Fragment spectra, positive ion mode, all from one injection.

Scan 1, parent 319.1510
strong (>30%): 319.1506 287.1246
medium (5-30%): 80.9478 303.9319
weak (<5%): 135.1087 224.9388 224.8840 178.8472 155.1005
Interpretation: Losses from the precursor: CH4O to 287.1246. It comes off at 487 s.

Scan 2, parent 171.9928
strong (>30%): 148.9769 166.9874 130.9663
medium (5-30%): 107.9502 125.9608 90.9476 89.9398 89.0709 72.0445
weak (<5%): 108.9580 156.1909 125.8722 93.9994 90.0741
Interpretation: Reads as inorganic or metal-containing ion. Confidence 0.80. It comes off at 488 s.

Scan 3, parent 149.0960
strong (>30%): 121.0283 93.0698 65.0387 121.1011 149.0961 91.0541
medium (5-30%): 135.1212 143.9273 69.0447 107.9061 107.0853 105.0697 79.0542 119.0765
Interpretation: The ion is C10H13O+. Possibly formed in the source. It comes off at 511 s.

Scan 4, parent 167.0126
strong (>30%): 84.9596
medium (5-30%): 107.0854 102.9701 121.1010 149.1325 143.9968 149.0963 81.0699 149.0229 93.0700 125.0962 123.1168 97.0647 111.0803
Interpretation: Likely calcium adduct ion: CaC5H7N2O2+. Confidence 0.54. It comes off at 514 s.

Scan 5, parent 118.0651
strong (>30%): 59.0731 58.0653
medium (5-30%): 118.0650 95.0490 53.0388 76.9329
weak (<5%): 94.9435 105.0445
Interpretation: The ion is C8H8N+. It comes off at 504 s.

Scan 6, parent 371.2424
strong (>30%): 179.1065 [C11H15O2+ (loss of C9H20O4)]
medium (5-30%): 137.0960 [C9H13O+] 173.0808 [C8H13O4+ (loss of C12H22O2)] 297.1687 [C16H25O5+ (loss of C4H10O)] 241.1065 [C12H17O5+ (loss of C8H18O)] 57.0701 [C4H9+] 91.0574 151.1118 [C10H15O+]
weak (<5%): 235.1688 [C15H23O2+ (loss of C5H12O4)] 123.0441 [C7H7O2+] 193.1588 [C13H21O+ (loss of C7H14O5)] 285.0096 197.1171 71.0494
Interpretation: Ion formula probably C20H35O6+. Confidence 0.68. It comes off at 502 s.

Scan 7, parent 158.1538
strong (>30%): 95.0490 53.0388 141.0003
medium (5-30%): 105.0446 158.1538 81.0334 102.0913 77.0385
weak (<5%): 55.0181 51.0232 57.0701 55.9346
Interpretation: Ion formula probably C9H20NO+. Some main peaks are unassigned, so the spectrum may be mixed. It comes off at 498 s.

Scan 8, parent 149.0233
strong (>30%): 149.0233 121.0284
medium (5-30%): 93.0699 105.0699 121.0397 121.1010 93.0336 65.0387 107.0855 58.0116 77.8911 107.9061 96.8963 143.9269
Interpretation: The ion is C8H5O3+. It comes off at 510 s.

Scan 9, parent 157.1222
strong (>30%): 115.9639 97.1011 [C7H13+ (loss of C2H4O2)] 111.1167 [C8H15+ (loss of CH2O2)] 69.0699 [C5H9+ (loss of C4H8O2)] 57.0701 [C4H9+ (loss of C5H8O2)] 157.1222 [precursor] 59.0493 [C3H7O+ (loss of C6H10O)] 133.9745
medium (5-30%): 115.0751 [C6H11O2+ (loss of C3H6)] 74.9374 55.0545 [C4H7+ (loss of C5H10O2)] 139.1116 [C9H15O+ (loss of H2O)] 97.0646 [C6H9O+ (loss of C3H8O)] 101.0596 [C5H9O2+ (loss of C4H8)]
Interpretation: C9H17O2+; most likely C9H16O2 as [M+H]+. No structure assigned. Confidence 0.93. It comes off at 493 s.

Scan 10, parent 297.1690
strong (>30%): 265.1428 [C15H21O4+ (loss of CH4O)] 233.1169 [C14H17O3+ (loss of C2H8O2)] 205.1221 [C13H17O2+ (loss of C3H8O3)]
medium (5-30%): 251.1272 [C14H19O4+ (loss of C2H6O)] 209.0806 [C11H13O4+ (loss of C5H12O)] 149.0598 [C9H9O2+ (loss of C7H16O3)] 177.0544 215.1068 [C14H15O2+ (loss of C2H10O3)] 187.1119 [C13H15O+ (loss of C3H10O4)] 173.0962
weak (<5%): 141.0543 [C7H9O3+ (loss of C9H16O2)] 80.9478 97.0646 [C6H9O+] 191.0702
Interpretation: C16H25O5+; most likely C16H24O5 as [M+H]+. No structure assigned. Confidence 0.81. It comes off at 500 s.

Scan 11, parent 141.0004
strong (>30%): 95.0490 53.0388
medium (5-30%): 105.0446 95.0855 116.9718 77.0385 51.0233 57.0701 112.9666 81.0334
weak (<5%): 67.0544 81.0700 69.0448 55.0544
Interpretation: The ion is C6H5O2S+. Some main peaks are unassigned, so the spectrum may be mixed. It comes off at 510 s.

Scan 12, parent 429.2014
strong (>30%): 234.1120 [C13H16NO3+ (loss of C10H13NO3)] 102.0549 [C4H8NO2+]
medium (5-30%): 173.0960 [C12H13O+] 135.0804 [C9H11O+] 161.0962 [C11H13O+] 401.2068 [C22H29N2O5+ (loss of CO)]
weak (<5%): 56.0497 [C3H6N+] 100.0393 [C4H6NO2+] 80.9479 147.0805 218.1164 411.1902 155.1051 275.0809
Interpretation: C23H29N2O6+; most likely C23H28N2O6 as [M+H]+. No structure assigned. Confidence 0.83. It comes off at 487 s.
Ranked candidates for C23H28N2O6 [M+H]+: CC(C)(c1ccc(OCC(O)CNC=O)cc1)c1ccc(OCC2CNC(=O)O2)cc1 (in silico), p=0.15; other, p=0.85

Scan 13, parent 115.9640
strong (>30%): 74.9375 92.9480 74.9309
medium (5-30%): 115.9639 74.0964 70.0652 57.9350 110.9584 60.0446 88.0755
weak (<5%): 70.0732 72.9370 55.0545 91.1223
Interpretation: Reads as inorganic or metal-containing ion. Confidence 0.80. It comes off at 495 s.

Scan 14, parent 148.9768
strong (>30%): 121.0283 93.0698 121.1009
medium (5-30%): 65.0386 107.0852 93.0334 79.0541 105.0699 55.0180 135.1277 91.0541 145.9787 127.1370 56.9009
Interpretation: No annotation. It comes off at 511 s.

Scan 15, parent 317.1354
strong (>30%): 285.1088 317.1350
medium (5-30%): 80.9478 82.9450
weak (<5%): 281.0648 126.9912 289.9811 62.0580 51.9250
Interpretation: Formula candidates: C11H26O8P+ (score 0.14, explains 38%). Losses from the precursor: CH4O to 285.1088. It comes off at 498 s.

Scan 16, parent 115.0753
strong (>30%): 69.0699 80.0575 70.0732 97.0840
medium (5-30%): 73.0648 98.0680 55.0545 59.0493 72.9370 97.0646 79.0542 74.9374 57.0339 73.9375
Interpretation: C6H11O2+; most likely C6H10O2 as [M+H]+. No structure assigned. It comes off at 486 s.

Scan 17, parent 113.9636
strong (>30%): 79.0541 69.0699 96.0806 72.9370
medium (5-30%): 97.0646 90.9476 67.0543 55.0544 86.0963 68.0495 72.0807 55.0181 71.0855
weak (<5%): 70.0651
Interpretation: Likely iron adduct ion: FeC2H4NO+. Confidence 0.97. It comes off at 512 s.

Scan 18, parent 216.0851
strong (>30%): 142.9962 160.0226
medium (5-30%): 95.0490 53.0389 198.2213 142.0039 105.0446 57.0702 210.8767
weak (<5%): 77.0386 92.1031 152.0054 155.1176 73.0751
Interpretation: Losses from the precursor: C4H8 to 160.0226. Low-mass fragments fit 105.0446 C6H5N2+, 95.0490 C6H7O+, 57.0702 C4H9+, 53.0389 C4H5+. It comes off at 494 s.

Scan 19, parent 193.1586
strong (>30%): 193.1585 [precursor]
medium (5-30%): 151.0388 175.1480 [C13H19+ (loss of H2O)] 109.1011 [C8H13+ (loss of C5H8O)] 137.0961 [C9H13O+ (loss of C4H8)] 83.0854 [C6H11+ (loss of C7H10O)] 109.0647 [C7H9O+ (loss of C6H12)]
weak (<5%): 123.0804 [C8H11O+ (loss of C5H10)] 151.1115 [C10H15O+ (loss of C3H6)] 123.1167 [C9H15+ (loss of C4H6O)] 83.0490 [C5H7O+ (loss of C8H14)] 133.1010 [C10H13+ (loss of C3H8O)] 69.0699 [C5H9+ (loss of C8H12O)] 119.0856 [C9H11+ (loss of C4H10O)]
Interpretation: The ion is C13H21O+. Confidence 1.00. It comes off at 499 s.

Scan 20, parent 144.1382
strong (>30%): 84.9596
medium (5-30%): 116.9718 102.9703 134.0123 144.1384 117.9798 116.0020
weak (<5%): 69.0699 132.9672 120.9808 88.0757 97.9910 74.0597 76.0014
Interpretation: Ion formula probably C8H18NO+. Some main peaks are unassigned, so the spectrum may be mixed. It comes off at 483 s.

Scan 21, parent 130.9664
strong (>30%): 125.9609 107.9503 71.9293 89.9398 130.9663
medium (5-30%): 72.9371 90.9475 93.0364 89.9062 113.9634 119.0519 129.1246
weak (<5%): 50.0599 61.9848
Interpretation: Reads as inorganic or metal-containing ion. Confidence 0.80. It comes off at 502 s.

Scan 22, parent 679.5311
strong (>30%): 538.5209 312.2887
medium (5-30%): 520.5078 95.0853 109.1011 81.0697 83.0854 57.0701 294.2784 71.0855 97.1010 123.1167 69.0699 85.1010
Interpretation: Low-mass fragments fit 123.1167 C9H15+, 109.1011 C8H13+, 97.1010 C7H13+, 95.0853 C7H11+, 85.1010 C6H13+, 83.0854 C6H11+, 81.0697 C6H9+, 71.0855 C5H11+, 69.0699 C5H9+, 57.0701 C4H9+. It comes off at 514 s.

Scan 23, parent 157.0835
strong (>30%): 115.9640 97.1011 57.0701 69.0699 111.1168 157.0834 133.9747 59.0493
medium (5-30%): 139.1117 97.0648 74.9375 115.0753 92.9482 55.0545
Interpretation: Ion formula probably C6H14NaO3+. This spectrum alone may not be enough to confirm it. Some main peaks are unassigned, so the spectrum may be mixed. It comes off at 510 s.

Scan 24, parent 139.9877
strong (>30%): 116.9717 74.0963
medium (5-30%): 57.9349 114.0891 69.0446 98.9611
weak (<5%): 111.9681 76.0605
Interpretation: Reads as inorganic or metal-containing ion. A better scan would help confirm this. Confidence 0.78. It comes off at 512 s.

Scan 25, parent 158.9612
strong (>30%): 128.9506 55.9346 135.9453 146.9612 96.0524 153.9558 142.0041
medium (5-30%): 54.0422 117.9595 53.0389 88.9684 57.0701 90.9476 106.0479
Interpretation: Reads as inorganic or metal-containing ion. Confidence 0.80. It comes off at 503 s.

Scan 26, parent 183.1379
strong (>30%): 99.0439 [C5H7O2+ (loss of C6H12)] 113.0596 [C6H9O2+ (loss of C5H10)] 183.1377 [precursor] 151.1115 [C10H15O+ (loss of CH4O)]
medium (5-30%): 155.9745 113.9636 109.1011 [C8H13+ (loss of C3H6O2)] 177.9566 127.0752 [C7H11O2+ (loss of C4H8)] 107.0855 [C8H11+ (loss of C3H8O2)] 123.0804 [C8H11O+ (loss of C3H8O)] 95.0855 [C7H11+ (loss of C4H8O2)] 165.1275 [C11H17O+ (loss of H2O)] 93.0699 [C7H9+ (loss of C4H10O2)]
Interpretation: C11H19O2+; most likely C11H18O2 as [M+H]+. No structure assigned. Confidence 0.83. It comes off at 493 s.

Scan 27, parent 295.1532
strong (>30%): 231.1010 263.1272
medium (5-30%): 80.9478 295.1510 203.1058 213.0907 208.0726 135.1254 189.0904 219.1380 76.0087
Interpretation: Formula candidates: C16H23O5+ (score 0.41, explains 76%). Losses from the precursor: CH4O to 263.1272. It comes off at 493 s.

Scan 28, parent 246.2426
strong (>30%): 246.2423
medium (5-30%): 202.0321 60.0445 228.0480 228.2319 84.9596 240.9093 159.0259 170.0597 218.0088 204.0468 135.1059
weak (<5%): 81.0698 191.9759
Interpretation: Ion formula probably C14H32NO2+. This spectrum alone may not be enough to confirm it. It comes off at 486 s.

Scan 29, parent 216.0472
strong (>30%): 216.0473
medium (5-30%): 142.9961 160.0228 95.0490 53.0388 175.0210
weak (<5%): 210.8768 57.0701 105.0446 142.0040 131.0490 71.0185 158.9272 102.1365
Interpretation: Unassigned. It comes off at 516 s.

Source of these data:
Species: Bacteroides thetaiotaomicron
Preparation in this study: Bacterial cultures grown anaerobically in minimal medium with alkyne palmitic acid or 13C-labelled precursors; lipids analysed by LC-MS/MS on Q Exactive HF (ddMS2) and TSQ Quantis (PRM), positive mode.
Strain: VPI-5482
Treatment: alkyne palmitic acid
Genotype: wild type
Method: positive mode, data-dependent MS2
Project: Labeled B. thetaiotaomicron sphingolipids and host systems
Repository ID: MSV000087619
